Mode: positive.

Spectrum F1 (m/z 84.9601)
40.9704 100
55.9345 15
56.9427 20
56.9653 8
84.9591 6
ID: Likely inorganic or metal-containing ion.

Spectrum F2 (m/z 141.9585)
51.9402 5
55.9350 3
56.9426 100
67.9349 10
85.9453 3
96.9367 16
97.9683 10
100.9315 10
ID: Likely inorganic or metal-containing ion.

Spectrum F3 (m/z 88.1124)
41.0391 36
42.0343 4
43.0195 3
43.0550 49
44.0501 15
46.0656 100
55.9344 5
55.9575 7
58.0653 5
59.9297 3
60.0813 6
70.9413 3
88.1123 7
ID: C5H14N+; most likely C5H13N as [M+H]+. No structure assigned. Likely class: Organonitrogen compounds.
Candidates for C5H13N [M+H]+, with the chance of each: N-ethylpropan-1-amine, CCCNCC, p=0.16 | N,N-dimethylpropan-1-amine, CCCN(C)C, p=0.08 | N-ethylpropan-2-amine, CCNC(C)C, p=0.04 | methanidyl-methyl-propan-2-ylazanium, [CH2-][NH+](C)C(C)C, p=0.03 | not listed, p=0.69
Peaks: 41.0391: C3H5+ (C2H9N lost) | 43.0550: C3H7+ (C2H7N lost) | 44.0501: C2H6N+ (C3H8 lost) | 46.0656: C2H8N+ (C3H6 lost) | 58.0653: C3H8N+ (C2H6 lost) | 60.0813: C3H10N+ (C2H4 lost) | 88.1123: C5H14N+ precursor

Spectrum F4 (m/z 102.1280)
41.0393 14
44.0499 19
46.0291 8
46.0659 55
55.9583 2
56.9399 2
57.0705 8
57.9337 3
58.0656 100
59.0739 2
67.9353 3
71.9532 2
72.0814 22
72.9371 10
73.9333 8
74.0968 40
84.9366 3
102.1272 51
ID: [M+H]+ of C6H15N, probably Triethylamine, CCN(CC)CC. Likely class: Organonitrogen compounds.
Candidates for C6H15N [M+H]+, with the chance of each: Triethylamine, CCN(CC)CC, p=0.80 | not listed, p=0.20
Peaks: 41.0393: C3H5+ (C3H11N lost) | 44.0499: C2H6N+ (C4H10 lost) | 46.0659: C2H8N+ (C4H8 lost) | 57.0705: C4H9+ (C2H7N lost) | 58.0656: C3H8N+ (C3H8 lost) | 72.0814: C4H10N+ (C2H6 lost) | 74.0968: C4H12N+ (C2H4 lost) | 102.1272: C6H16N+ precursor

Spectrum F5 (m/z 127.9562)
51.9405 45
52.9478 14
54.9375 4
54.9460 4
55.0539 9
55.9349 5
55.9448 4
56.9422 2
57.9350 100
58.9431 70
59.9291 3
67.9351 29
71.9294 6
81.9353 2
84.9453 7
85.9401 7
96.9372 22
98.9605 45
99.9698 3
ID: Likely inorganic or metal-containing ion.

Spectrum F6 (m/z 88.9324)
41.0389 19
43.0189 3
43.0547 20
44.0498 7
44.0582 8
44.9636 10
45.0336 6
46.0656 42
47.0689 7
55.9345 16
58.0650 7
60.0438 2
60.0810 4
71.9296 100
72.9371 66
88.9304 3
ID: Likely iron adduct ion: FeHO2+.

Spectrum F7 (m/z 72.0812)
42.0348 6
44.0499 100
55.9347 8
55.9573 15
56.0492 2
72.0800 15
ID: Ion formula probably C4H10N+.
Peaks: 42.0348: C2H4N+ (C2H6 lost) | 44.0499: C2H6N+ (C2H4 lost) | 72.0800: C4H10N+ precursor

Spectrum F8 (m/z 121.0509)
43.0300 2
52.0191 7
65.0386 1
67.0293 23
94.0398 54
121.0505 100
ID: [M+H]+ of C5H4N4, probably Purine, c1ncc2nc[nH]c2n1.
Candidates for C5H4N4 [M+H]+, with the chance of each: Purine, c1ncc2nc[nH]c2n1, p=0.86 | not listed, p=0.14
Peaks: 52.0191: C3H2N+ (C2H3N3 lost) | 67.0293: C3H3N2+ (C2H2N2 lost) | 94.0398: C4H4N3+ (HCN lost) | 121.0505: C5H5N4+ precursor

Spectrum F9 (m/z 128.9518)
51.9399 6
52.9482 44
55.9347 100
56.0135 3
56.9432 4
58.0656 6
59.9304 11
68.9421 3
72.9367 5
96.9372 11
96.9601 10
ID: Likely inorganic or metal-containing ion.

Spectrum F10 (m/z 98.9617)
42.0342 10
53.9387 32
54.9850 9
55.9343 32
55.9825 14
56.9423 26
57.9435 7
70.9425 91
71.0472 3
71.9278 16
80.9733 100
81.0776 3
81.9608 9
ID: Likely inorganic or metal-containing ion.

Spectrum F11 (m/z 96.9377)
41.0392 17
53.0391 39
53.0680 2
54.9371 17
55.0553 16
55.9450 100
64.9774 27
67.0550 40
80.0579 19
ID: Likely inorganic or metal-containing ion. This scan alone may not settle the call.

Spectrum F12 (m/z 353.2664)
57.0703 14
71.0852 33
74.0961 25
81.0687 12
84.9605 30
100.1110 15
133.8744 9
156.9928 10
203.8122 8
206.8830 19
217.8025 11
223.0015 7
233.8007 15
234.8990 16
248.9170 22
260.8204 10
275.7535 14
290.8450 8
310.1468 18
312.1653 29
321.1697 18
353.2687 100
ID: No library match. No confident formula. By mass alone: 74.0961 C4H12N+, 71.0852 C5H11+, 57.0703 C4H9+.

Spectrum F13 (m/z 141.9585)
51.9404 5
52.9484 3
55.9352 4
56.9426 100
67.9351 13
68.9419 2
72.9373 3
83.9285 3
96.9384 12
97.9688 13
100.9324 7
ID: Likely inorganic or metal-containing ion.

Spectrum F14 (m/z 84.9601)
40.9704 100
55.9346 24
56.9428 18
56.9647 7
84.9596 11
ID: Likely inorganic or metal-containing ion.

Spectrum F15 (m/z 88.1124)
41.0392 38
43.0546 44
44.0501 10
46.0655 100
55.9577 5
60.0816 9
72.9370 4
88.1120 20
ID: C5H14N+; most likely C5H13N as [M+H]+. No structure assigned. Likely class: Organonitrogen compounds.
Candidates for C5H13N [M+H]+, with the chance of each: N-ethylpropan-1-amine, CCCNCC, p=0.16 | N,N-dimethylpropan-1-amine, CCCN(C)C, p=0.08 | N-ethylpropan-2-amine, CCNC(C)C, p=0.04 | methanidyl-methyl-propan-2-ylazanium, [CH2-][NH+](C)C(C)C, p=0.03 | not listed, p=0.69
Peaks: 41.0392: C3H5+ (C2H9N lost) | 43.0546: C3H7+ (C2H7N lost) | 44.0501: C2H6N+ (C3H8 lost) | 46.0655: C2H8N+ (C3H6 lost) | 60.0816: C3H10N+ (C2H4 lost) | 88.1120: C5H14N+ precursor

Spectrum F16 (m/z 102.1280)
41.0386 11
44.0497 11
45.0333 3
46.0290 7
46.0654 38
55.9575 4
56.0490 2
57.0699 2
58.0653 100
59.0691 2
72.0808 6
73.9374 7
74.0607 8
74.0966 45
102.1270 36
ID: [M+H]+ of C6H15N, probably Triethylamine, CCN(CC)CC. Likely class: Organonitrogen compounds.
Candidates for C6H15N [M+H]+, with the chance of each: Triethylamine, CCN(CC)CC, p=0.80 | not listed, p=0.20
Peaks: 41.0386: C3H5+ (C3H11N lost) | 44.0497: C2H6N+ (C4H10 lost) | 46.0654: C2H8N+ (C4H8 lost) | 58.0653: C3H8N+ (C3H8 lost) | 72.0808: C4H10N+ (C2H6 lost) | 74.0966: C4H12N+ (C2H4 lost) | 102.1270: C6H16N+ precursor

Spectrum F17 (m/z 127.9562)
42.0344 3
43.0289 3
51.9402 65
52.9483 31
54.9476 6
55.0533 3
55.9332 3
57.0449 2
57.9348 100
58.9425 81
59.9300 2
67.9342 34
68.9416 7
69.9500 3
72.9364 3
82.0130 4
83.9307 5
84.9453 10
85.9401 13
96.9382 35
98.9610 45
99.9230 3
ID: Likely inorganic or metal-containing ion.

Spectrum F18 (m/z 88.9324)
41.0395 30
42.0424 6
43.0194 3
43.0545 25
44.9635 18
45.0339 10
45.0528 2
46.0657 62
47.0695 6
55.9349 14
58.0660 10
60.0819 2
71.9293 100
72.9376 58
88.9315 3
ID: Likely iron adduct ion: FeHO2+.

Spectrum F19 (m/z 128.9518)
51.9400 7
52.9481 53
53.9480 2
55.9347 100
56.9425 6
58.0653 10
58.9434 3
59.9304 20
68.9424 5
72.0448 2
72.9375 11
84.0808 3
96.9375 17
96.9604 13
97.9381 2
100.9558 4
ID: Likely inorganic or metal-containing ion.

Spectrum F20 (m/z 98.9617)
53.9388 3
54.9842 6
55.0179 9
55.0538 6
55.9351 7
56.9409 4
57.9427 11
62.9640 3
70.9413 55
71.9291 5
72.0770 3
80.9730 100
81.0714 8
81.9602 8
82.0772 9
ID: Likely inorganic or metal-containing ion.

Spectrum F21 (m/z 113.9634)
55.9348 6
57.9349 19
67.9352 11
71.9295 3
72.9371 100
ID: Likely inorganic or metal-containing ion.

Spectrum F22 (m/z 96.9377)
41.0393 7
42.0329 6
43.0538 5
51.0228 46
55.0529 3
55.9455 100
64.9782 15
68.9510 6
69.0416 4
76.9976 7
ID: Likely inorganic or metal-containing ion. This scan alone may not settle the call.

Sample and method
Source: Homo sapiens
MS platform: 6545 Q-TOF LC/MS
Dose: 05 uL injection
Project: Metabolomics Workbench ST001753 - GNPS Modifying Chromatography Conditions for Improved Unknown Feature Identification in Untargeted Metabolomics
